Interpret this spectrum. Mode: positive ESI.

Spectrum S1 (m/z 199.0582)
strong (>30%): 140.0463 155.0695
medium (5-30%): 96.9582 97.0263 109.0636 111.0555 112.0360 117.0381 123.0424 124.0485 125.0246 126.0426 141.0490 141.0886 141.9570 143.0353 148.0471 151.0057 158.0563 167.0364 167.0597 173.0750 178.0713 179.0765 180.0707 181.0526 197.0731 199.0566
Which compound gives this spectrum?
[M+H]+ of C9H10O5; best candidate, uncertain: Syringic acid, COc1cc(C(=O)O)cc(OC)c1O. Class: Benzene and substituted derivatives. tR 97 s.
Chance of each structure for C9H10O5 [M+H]+: Syringic acid, COc1cc(C(=O)O)cc(OC)c1O 0.57; 3-Hydroxy-4,5-dimethoxybenzoic acid, COc1cc(C(=O)O)cc(O)c1OC 0.12; none of these 0.31
Assigned peaks: 97.0263: C5H5O2+ (C4H6O3 lost); 109.0636: C7H9O+ (C2H2O4 lost); 123.0424: C7H7O2+ (C2H4O3 lost); 155.0695: C8H11O3+ (CO2 lost); 199.0566: C9H11O5+ (precursor)

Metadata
Source: Homo sapiens
Instrument: maXis
Preparation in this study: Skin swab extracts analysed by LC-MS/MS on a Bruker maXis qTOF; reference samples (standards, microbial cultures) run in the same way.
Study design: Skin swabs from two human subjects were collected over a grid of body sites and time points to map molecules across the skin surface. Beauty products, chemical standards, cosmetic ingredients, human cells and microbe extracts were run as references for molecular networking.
Material: skin swab
Data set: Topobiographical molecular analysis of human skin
